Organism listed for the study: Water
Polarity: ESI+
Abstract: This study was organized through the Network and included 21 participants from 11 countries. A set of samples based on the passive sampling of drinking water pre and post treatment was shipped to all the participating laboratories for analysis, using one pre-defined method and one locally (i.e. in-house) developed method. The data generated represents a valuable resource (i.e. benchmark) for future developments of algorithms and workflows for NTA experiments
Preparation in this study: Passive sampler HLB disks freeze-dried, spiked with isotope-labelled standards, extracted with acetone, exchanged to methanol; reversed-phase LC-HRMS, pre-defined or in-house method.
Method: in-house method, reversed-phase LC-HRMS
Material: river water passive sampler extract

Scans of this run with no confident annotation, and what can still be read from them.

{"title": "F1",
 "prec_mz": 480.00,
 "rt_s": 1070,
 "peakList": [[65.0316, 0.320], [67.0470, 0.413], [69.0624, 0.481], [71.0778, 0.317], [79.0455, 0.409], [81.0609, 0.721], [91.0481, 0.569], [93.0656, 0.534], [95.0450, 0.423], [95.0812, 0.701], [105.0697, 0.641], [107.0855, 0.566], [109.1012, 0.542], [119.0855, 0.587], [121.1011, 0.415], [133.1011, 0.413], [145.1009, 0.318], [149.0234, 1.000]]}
Likely metal adduct ion. This scan alone may not settle the call. Estimated probability 0.72.

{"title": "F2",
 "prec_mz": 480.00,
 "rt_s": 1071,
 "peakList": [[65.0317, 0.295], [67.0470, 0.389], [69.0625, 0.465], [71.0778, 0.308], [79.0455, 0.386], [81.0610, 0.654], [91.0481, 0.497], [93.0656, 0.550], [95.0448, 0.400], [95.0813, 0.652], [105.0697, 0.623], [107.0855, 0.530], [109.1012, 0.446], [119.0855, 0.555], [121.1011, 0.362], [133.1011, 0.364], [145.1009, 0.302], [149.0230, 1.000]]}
Likely metal adduct ion. This scan alone may not settle the call. Estimated probability 0.72.

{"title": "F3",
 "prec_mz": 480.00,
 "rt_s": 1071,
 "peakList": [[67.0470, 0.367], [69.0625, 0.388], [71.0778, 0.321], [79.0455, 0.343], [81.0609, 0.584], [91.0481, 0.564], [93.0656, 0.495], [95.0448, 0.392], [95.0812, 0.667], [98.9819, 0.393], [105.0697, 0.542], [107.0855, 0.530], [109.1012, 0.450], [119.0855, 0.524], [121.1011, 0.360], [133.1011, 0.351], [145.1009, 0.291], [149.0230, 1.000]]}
Likely metal adduct ion. This scan alone may not settle the call. Estimated probability 0.72.

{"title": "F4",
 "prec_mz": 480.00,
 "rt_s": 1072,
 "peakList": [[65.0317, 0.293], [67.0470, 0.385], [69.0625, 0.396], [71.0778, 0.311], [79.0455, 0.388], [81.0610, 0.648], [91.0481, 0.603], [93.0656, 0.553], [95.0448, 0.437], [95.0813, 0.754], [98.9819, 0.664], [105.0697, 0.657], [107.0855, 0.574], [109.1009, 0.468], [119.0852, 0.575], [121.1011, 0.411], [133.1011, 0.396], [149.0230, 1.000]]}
Likely metal adduct ion. This scan alone may not settle the call. Estimated probability 0.72.

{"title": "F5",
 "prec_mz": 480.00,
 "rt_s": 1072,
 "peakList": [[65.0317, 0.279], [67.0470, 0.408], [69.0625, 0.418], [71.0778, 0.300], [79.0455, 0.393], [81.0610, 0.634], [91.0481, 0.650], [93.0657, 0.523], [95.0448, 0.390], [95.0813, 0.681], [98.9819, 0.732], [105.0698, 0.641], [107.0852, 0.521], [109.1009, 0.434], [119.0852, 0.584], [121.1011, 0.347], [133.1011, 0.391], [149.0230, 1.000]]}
Likely metal adduct ion. This scan alone may not settle the call. Estimated probability 0.72.

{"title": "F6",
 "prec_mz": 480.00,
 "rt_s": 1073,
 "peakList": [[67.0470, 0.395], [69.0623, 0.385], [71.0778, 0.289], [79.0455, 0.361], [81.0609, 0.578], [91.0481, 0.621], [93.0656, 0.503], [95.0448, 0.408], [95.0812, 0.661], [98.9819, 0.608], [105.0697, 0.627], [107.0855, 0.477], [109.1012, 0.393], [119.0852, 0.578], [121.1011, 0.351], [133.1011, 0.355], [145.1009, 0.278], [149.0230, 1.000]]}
By mass alone: 149.0230 C8H5O3+, 145.1009 C11H13+, 133.1011 C10H13+, 121.1011 C9H13+, 119.0852 C9H11+, 109.1012 C8H13+, 107.0855 C8H11+, 105.0697 C8H9+. Often a marker: 149.0230 (phthalate); isomers are possible.

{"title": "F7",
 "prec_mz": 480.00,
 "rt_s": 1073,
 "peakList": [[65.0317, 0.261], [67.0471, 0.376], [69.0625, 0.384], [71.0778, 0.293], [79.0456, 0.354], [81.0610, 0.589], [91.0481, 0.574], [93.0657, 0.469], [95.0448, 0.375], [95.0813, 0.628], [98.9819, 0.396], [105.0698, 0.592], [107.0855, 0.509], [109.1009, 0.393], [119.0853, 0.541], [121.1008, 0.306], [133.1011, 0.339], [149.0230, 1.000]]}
By mass alone: 149.0230 C8H5O3+, 133.1011 C10H13+, 121.1008 C9H13+, 119.0853 C9H11+, 109.1009 C8H13+, 107.0855 C8H11+, 105.0698 C8H9+. Often a marker: 149.0230 (phthalate); isomers are possible.

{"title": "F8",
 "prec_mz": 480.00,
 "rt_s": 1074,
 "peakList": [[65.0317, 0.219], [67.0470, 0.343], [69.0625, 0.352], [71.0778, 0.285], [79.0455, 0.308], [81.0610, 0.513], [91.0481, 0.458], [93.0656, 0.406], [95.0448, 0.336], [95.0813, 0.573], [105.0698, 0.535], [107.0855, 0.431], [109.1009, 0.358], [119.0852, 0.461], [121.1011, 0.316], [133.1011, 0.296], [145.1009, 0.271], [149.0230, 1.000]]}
By mass alone: 149.0230 C8H5O3+, 145.1009 C11H13+, 133.1011 C10H13+, 121.1011 C9H13+, 119.0852 C9H11+, 109.1009 C8H13+, 107.0855 C8H11+, 105.0698 C8H9+. Often a marker: 149.0230 (phthalate); isomers are possible.

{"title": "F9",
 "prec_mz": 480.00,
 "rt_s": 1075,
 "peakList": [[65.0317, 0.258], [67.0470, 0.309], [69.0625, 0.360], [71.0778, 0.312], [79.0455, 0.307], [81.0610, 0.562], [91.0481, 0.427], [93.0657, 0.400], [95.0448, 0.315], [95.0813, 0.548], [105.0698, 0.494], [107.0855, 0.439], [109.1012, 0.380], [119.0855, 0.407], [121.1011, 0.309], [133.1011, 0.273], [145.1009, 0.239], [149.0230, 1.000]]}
By mass alone: 149.0230 C8H5O3+, 145.1009 C11H13+, 133.1011 C10H13+, 121.1011 C9H13+, 119.0855 C9H11+, 109.1012 C8H13+, 107.0855 C8H11+, 105.0698 C8H9+. Often a marker: 149.0230 (phthalate); isomers are possible.

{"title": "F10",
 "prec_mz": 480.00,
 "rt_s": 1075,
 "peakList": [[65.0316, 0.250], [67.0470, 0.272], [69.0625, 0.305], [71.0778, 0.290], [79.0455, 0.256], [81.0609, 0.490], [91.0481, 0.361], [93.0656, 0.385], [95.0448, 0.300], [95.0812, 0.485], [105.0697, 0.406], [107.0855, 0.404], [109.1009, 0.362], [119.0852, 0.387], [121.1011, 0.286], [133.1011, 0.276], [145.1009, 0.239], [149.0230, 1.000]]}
By mass alone: 149.0230 C8H5O3+, 145.1009 C11H13+, 133.1011 C10H13+, 121.1011 C9H13+, 119.0852 C9H11+, 109.1009 C8H13+, 107.0855 C8H11+, 105.0697 C8H9+. Often a marker: 149.0230 (phthalate); isomers are possible.

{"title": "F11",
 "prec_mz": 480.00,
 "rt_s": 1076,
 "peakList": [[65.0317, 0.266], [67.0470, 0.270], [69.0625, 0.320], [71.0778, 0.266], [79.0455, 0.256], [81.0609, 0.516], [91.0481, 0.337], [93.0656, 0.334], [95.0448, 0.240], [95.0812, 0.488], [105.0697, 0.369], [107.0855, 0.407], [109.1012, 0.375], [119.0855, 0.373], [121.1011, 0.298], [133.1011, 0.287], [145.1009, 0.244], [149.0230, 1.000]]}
By mass alone: 149.0230 C8H5O3+, 145.1009 C11H13+, 133.1011 C10H13+, 121.1011 C9H13+, 119.0855 C9H11+, 109.1012 C8H13+, 107.0855 C8H11+, 105.0697 C8H9+. Often a marker: 149.0230 (phthalate); isomers are possible.

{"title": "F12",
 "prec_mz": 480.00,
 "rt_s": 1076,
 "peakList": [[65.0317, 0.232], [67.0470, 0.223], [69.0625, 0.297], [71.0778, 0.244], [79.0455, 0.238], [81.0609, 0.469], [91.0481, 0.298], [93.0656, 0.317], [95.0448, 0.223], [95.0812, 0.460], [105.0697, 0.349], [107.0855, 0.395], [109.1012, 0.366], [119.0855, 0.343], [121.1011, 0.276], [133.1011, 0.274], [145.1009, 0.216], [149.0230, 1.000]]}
By mass alone: 149.0230 C8H5O3+, 145.1009 C11H13+, 133.1011 C10H13+, 121.1011 C9H13+, 119.0855 C9H11+, 109.1012 C8H13+, 107.0855 C8H11+, 105.0697 C8H9+. Often a marker: 149.0230 (phthalate); isomers are possible.

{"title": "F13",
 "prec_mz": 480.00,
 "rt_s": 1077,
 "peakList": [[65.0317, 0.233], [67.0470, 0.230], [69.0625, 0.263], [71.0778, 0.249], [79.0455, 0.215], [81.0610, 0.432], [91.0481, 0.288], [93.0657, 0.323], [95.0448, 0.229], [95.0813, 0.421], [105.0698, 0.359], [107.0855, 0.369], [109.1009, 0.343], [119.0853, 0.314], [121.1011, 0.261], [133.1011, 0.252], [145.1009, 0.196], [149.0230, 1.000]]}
By mass alone: 149.0230 C8H5O3+, 145.1009 C11H13+, 133.1011 C10H13+, 121.1011 C9H13+, 119.0853 C9H11+, 109.1009 C8H13+, 107.0855 C8H11+, 105.0698 C8H9+. Often a marker: 149.0230 (phthalate); isomers are possible.

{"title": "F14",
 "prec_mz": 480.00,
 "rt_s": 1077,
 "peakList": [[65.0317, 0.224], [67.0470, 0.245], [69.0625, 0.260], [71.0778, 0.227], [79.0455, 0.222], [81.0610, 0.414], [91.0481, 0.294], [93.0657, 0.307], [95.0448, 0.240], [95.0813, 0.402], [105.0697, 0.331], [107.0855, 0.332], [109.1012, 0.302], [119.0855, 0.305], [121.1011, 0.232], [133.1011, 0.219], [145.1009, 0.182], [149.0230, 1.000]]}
By mass alone: 149.0230 C8H5O3+, 145.1009 C11H13+, 133.1011 C10H13+, 121.1011 C9H13+, 119.0855 C9H11+, 109.1012 C8H13+, 107.0855 C8H11+, 105.0697 C8H9+. Often a marker: 149.0230 (phthalate); isomers are possible.

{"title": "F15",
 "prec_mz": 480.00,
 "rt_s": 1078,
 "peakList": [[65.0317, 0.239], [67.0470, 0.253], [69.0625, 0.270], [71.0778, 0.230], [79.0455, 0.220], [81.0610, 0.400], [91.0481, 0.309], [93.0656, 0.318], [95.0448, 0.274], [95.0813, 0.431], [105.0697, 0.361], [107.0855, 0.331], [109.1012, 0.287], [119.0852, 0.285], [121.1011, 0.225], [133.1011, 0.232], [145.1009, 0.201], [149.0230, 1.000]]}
By mass alone: 149.0230 C8H5O3+, 145.1009 C11H13+, 133.1011 C10H13+, 121.1011 C9H13+, 119.0852 C9H11+, 109.1012 C8H13+, 107.0855 C8H11+, 105.0697 C8H9+. Often a marker: 149.0230 (phthalate); isomers are possible.
